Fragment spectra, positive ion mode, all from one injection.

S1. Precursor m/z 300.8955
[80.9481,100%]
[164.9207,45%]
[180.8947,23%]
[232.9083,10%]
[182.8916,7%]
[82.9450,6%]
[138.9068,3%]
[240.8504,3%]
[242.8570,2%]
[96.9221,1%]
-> Likely inorganic or metal-containing ion. Confidence 0.80. It comes off at 37 s.

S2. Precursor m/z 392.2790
[149.0234,100%] = C8H5O3+
[237.1125,98%] = C13H17O4+ loss of C10H21N
[336.2177,47%] = C19H30NO4+ loss of C4H8
[150.0268,47%]
[392.2780,41%] = precursor
[209.1172,31%] = C12H17O3+ loss of C11H21NO
[100.1121,30%] = C6H14N+
[318.2067,17%] = C19H28NO3+ loss of C4H10O
[293.1752,16%] = C17H25O4+ loss of C6H13N
[181.0493,15%] = C9H9O4+
[182.1180,13%] = C10H16NO2+
[168.0371,9%]
[191.1066,8%] = C12H15O2+
[193.1219,7%] = C12H17O2+ loss of C11H21NO2
[100.0390,6%] = C4H6NO2+
[167.0343,6%] = C8H7O4+
[219.1019,6%] = C13H15O3+ loss of C10H23NO
[153.0553,6%] = C8H9O3+
[267.2060,5%]
[292.1909,5%] = C17H26NO3+ loss of C6H12O
[212.0049,4%]
[119.8595,4%]
[106.8767,4%]
[134.8673,3%]
-> Ion C23H38NO4+, likely [M+H]+ of C23H37NO4; structure open. Confidence 0.84. It comes off at 617 s.

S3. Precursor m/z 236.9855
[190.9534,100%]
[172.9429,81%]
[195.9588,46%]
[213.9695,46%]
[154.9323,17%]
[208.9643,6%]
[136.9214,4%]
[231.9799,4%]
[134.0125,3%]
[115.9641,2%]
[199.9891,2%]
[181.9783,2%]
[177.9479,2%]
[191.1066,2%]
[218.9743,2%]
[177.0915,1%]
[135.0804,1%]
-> Likely inorganic or metal-containing ion. Confidence 0.80. It comes off at 44 s.

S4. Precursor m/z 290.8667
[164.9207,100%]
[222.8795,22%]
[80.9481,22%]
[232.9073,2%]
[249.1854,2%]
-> Likely inorganic or metal-containing ion. Confidence 0.80. It comes off at 39 s.

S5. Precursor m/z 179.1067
[179.1066,100%] = precursor
[151.0756,26%] = C9H11O2+ loss of C2H4
[133.0649,5%] = C9H9O+ loss of C2H6O
[105.0699,4%] = C8H9+ loss of C3H6O2
[146.9610,3%]
[109.0648,3%] = C7H9O+ loss of C4H6O
[128.9509,3%]
[161.0962,2%] = C11H13O+ loss of H2O
[133.1011,2%] = C10H13+ loss of CH2O2
[95.0495,2%] = C6H7O+ loss of C5H8O
[95.0855,2%] = C7H11+ loss of C4H4O2
[137.0967,1%] = C9H13O+ loss of C2H2O
[147.0797,1%] = C10H11O+ loss of CH4O
[120.0527,1%]
[103.0542,1%] = C8H7+ loss of C3H8O2
[123.0793,1%]
[155.9748,1%]
[137.1071,1%]
[163.8738,1%]
[90.9777,1%]
[80.0809,1%]
-> Ion C11H15O2+, likely [M+H]+ of C11H14O2; structure open. Confidence 0.89. It comes off at 548 s.

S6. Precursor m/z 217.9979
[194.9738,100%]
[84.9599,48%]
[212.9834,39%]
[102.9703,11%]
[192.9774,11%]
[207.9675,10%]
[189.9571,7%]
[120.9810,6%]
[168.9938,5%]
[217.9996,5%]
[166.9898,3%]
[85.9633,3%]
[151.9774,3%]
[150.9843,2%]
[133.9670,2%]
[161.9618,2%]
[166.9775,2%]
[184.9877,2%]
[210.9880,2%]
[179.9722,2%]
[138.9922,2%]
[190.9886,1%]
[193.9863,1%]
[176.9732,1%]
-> Likely inorganic or metal-containing ion. Confidence 0.80. It comes off at 34 s.

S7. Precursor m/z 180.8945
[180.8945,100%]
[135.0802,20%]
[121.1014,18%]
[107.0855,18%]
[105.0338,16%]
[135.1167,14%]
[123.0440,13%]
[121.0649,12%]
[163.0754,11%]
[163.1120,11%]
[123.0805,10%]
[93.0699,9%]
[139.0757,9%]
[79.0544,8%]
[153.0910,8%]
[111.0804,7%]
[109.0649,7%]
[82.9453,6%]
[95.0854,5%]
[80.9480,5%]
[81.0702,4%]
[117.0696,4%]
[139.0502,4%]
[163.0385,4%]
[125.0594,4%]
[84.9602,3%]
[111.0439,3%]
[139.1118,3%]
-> No confident match or formula. It comes off at 39 s.

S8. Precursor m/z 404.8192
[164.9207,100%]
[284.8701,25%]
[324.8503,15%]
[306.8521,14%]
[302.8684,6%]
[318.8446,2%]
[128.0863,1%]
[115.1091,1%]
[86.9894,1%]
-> Likely inorganic or metal-containing ion. Confidence 0.80. It comes off at 42 s.

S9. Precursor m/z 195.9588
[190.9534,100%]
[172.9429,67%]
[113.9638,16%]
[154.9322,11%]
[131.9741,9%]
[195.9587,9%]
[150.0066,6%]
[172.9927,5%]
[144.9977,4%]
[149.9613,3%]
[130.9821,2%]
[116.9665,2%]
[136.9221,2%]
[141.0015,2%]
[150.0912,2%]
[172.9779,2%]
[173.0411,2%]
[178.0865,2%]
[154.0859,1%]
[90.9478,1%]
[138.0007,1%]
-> Likely inorganic or metal-containing ion. Confidence 0.80. It comes off at 45 s.

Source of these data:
Source given for the study: environmental samples
Mass spectrometer: Q Exactive
Study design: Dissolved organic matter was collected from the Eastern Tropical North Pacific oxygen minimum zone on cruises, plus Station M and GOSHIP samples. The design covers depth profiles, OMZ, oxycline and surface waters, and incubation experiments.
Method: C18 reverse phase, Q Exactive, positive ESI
Extract: solid phase extraction (PPL), methanol
Material: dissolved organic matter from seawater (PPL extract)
Dataset: Lab ETNP 2017 and 2018
Tags: DOM, marine metabolomes
